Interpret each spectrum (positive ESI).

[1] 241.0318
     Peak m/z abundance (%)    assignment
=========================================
       74.025            12    C2H4NO2+
       90.977             5
       99.045             4
      106.951            30
      120.012            50   C3H6NO2S+
      122.028            37   C3H8NO2S+
      123.056             6    C6H7N2O+
      130.009            32
      148.019            53
      150.055             5
      151.073             4
      151.984           100 C3H6NO2S2+ (C3H7NO2 lost)
      152.986             3
      153.980             6
      153.999             8 C3H8NO2S2+ (C3H5NO2 lost)
      161.055            14
      174.992             3
      177.999             4 C5H8NO2S2+ (CH5NO2 lost)
      191.066            19
      195.026            11 C5H11N2O2S2+ (CH2O2 lost)
      200.091             2
      201.992             4
      209.092             3
      223.071             5
      239.083             3
      239.104            12
      241.031            31 C6H13N2O4S2+ precursor
Result: [M+H]+ of C6H12N2O4S2; best candidate, uncertain: Cystine, NC(CSSCC(N)C(=O)O)C(=O)O. Likely class: Carboxylic acids and derivatives. (p = 0.62). Retention time: 1.4 min.
Chance of each structure for C6H12N2O4S2 [M+H]+: Cystine, NC(CSSCC(N)C(=O)O)C(=O)O 0.62 | other 0.38

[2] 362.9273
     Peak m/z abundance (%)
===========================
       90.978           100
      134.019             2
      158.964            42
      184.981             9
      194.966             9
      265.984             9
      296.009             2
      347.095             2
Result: Probably not a sample metabolite as such: salt cluster ion, C5H5O10Na6+. (p = 0.94). Retention time: 1.4 min.

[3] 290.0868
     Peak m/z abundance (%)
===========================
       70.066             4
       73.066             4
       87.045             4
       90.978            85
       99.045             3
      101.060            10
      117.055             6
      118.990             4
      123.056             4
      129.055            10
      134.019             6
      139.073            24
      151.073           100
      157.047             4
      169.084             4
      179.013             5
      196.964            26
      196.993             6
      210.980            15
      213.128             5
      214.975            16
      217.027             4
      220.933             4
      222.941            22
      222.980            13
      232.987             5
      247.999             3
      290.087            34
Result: By mass alone: 117.055 C5H9O3+, 101.060 C5H9O2+. Formula: undetermined. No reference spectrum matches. Retention time: 1.4 min.

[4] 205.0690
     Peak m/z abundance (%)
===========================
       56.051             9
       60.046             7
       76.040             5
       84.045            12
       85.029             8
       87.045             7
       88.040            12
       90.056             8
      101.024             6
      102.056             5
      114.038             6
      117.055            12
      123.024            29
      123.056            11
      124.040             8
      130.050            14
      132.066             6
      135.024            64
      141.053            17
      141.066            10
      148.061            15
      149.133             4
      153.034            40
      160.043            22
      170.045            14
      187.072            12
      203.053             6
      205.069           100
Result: Precursor loses CH2O2 + H2O to 141.053. By mass alone: 141.066 C6H9N2O2+, 132.066 C5H10NO3+, 130.050 C5H8NO3+, 124.040 C6H6NO2+, 123.056 C6H7N2O+, 102.056 C4H8NO2+, 88.040 C3H6NO2+, 84.045 C4H6NO+, 76.040 C2H6NO2+, 60.046 C2H6NO+. Formula: undetermined. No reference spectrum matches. Retention time: 1.4 min.

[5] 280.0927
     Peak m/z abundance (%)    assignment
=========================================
       56.051             7      C3H6N+
       69.034             5      C4H5O+
       84.045             5     C4H6NO+
       86.061             8     C4H8NO+
       86.097            15     C5H12N+
       90.977             7
       97.029             5     C5H5O2+
      104.108            52    C5H14NO+
      113.024            23     C5H5O3+
      117.056             7     C5H9O3+
      122.028            34
      123.056             6
      130.050             5    C5H8NO3+
      134.033             8
      136.062           100
      143.034            67
      146.027             6
      149.024            14
      174.969             8
      187.072            10
      209.033             6
      215.103            10
      217.083             5
      221.019            97 C5H11NaO6P+ (C3H9N lost)
      222.022             5
      234.001             5
      264.055             5
      280.092            24 C8H20NNaO6P+ precursor
Result: Tentative composition C8H20NNaO6P+. (p = 0.72). Retention time: 1.4 min.

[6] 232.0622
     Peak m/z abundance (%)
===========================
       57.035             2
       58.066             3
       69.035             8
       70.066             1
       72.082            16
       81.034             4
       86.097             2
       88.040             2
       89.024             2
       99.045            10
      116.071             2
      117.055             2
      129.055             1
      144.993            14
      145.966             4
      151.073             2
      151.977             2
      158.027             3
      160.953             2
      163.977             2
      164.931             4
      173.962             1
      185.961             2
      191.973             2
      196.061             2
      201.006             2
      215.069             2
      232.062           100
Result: By mass alone: 99.045 C5H7O2+, 81.034 C5H5O+, 69.035 C4H5O+, 57.035 C3H5O+. Formula: undetermined. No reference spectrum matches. Retention time: 1.4 min.

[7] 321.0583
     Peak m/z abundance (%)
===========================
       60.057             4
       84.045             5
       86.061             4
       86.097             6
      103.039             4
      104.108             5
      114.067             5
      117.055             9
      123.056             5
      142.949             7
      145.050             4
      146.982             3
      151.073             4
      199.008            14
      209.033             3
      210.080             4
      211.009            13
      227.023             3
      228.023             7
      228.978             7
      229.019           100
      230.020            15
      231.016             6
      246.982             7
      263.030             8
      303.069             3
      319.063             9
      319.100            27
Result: By mass alone: 117.055 C5H9O3+, 104.108 C5H14NO+, 86.097 C5H12N+. Formula: undetermined. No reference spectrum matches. Retention time: 1.5 min.

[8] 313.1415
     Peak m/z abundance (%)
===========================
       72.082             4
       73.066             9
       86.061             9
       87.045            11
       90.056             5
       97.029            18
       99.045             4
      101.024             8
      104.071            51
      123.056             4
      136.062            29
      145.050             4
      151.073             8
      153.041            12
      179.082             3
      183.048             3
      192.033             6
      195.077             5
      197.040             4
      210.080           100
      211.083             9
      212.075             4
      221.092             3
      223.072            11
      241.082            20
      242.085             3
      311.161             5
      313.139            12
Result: Tentative composition C19H21O4+. The call may need more than this one scan. Some main peaks are unassigned, so the spectrum may be mixed. Retention time: 1.5 min.

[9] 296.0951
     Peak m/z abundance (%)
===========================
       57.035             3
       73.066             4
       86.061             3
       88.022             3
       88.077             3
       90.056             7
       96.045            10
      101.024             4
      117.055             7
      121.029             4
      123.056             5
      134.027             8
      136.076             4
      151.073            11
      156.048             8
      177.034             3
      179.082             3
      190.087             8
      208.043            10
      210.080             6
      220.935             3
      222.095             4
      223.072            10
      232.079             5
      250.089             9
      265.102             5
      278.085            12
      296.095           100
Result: Precursor loses H2O to 278.085, CH2O2 + H2O to 232.079, C2H2O3 to 222.095. By mass alone: 117.055 C5H9O3+, 101.024 C4H5O3+, 96.045 C5H6NO+, 90.056 C3H8NO2+, 88.077 C4H10NO+, 86.061 C4H8NO+, 73.066 C4H9O+, 57.035 C3H5O+. Formula: undetermined. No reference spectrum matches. Retention time: 1.5 min.

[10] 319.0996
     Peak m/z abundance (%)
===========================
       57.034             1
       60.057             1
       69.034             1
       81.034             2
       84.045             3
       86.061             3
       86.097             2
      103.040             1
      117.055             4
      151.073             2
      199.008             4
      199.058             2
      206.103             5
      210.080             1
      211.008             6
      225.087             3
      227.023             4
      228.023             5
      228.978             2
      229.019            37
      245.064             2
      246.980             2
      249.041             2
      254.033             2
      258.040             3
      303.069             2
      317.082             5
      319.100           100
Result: Probably not a sample metabolite as such: calcium adduct ion, CaC11H23N2O4S+. (p = 0.56). Retention time: 1.5 min.

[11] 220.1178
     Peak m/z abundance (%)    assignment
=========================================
       57.035             7      C3H5O+
       69.035             5      C4H5O+
       74.061             7     C3H8NO+
       75.045             4
       84.045             3
       86.061            43     C4H8NO+
       88.040             5    C3H6NO2+
       99.045             9     C5H7O2+
      101.024            14     C4H5O3+
      103.040             3
      114.055             2
      115.039             3
      117.055           100     C5H9O3+
      118.058             6
      123.056             3
      129.019             4
      130.050             5 C5H8NO3+ (C4H10O2 lost)
      132.066             8 C5H10NO3+ (C4H8O2 lost)
      145.050             3
      148.061             3
      149.012             4
      160.061             4
      174.076             3
      178.071            16 C6H12NO5+ (C3H6 lost)
      202.071             4
      203.056             3
      205.159            14
      220.118             8 C9H18NO5+ precursor
Result: C9H18NO5+; most likely C9H17NO5 as [M+H]+. No structure assigned. (p = 0.85). Retention time: 1.5 min.

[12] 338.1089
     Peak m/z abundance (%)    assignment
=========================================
       84.082             3
      104.071             2
      117.055             4
      123.056             2
      130.087            44   C6H12NO2+
      130.159             3
      131.002             2
      131.090             2
      136.062           100     C5H6N5+
      137.067             4
      149.012             7
      150.951             7
      151.073             2
      167.954             3
      168.962             3
      175.028             3
      185.965             6
      203.022             2
      210.080            38
      211.980            10
      223.049             5
      223.978             3
      253.030             3
      338.110             6 C13H16N5O6+ precursor
Result: Tentative composition C13H16N5O6+. (p = 0.57). Retention time: 1.5 min.
Chance of each structure for C13H15N5O6 [M+H]+: Nc1ncnc2c1ncn2C1OC2C(O)CC(C(=O)O)OC2C1O 0.13 | other 0.87

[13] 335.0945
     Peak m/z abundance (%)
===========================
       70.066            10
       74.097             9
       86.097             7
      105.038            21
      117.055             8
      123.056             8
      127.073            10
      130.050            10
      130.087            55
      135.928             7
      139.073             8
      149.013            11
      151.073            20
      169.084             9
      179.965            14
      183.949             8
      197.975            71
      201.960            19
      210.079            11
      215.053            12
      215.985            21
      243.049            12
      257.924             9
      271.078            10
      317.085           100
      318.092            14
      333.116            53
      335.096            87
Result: Tentative composition C11H20NaO10+. A better scan would help confirm this. Retention time: 1.5 min.

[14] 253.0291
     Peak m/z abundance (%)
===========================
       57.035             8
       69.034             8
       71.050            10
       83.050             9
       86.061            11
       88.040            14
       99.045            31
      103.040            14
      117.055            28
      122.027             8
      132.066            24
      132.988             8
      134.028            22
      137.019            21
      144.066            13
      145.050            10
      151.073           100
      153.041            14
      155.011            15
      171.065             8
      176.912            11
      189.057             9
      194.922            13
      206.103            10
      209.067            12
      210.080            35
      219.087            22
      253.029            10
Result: By mass alone: 99.045 C5H7O2+, 88.040 C3H6NO2+, 83.050 C5H7O+, 71.050 C4H7O+, 69.034 C4H5O+. Formula: undetermined. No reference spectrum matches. Retention time: 1.5 min.

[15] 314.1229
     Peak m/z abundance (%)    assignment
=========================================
       73.066            76      C4H9O+
       85.029            18     C4H5O2+
       97.029            29     C5H5O2+
       99.045            19     C5H7O2+
      101.024            71     C4H5O3+
      103.040            22     C4H7O3+
      104.071            49   C4H10NO2+
      105.038            30
      117.055            20     C5H9O3+
      131.034            32     C5H7O4+
      136.062            58
      145.050            24     C6H9O4+
      151.073            54
      157.011            21
      183.048            21
      185.044            24     C8H9O5+
      187.061            52    C8H11O5+
      194.991            27
      196.061            21   C9H10NO4+
      210.080            78
      223.071            32
      224.056            43 C10H10NO5+ (C4H10O2 lost)
      241.082            50
      242.065           100 C10H12NO6+ (C4H8O lost)
      243.030            21
      261.061            19
      279.108            21
      314.124            52 C14H20NO7+ precursor
Result: Tentative composition C14H20NO7+. The call may need more than this one scan. (p = 0.55). Retention time: 1.5 min.

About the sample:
Organism or sample type: Fusarium fujikuroi
Acquired on: Q Exactive
Treatment: unconditioned medium control
Material: culture extract
Medium: high-nitrogen ICI medium (60 mM NH4NO3)
Project: Fusarium
Accession: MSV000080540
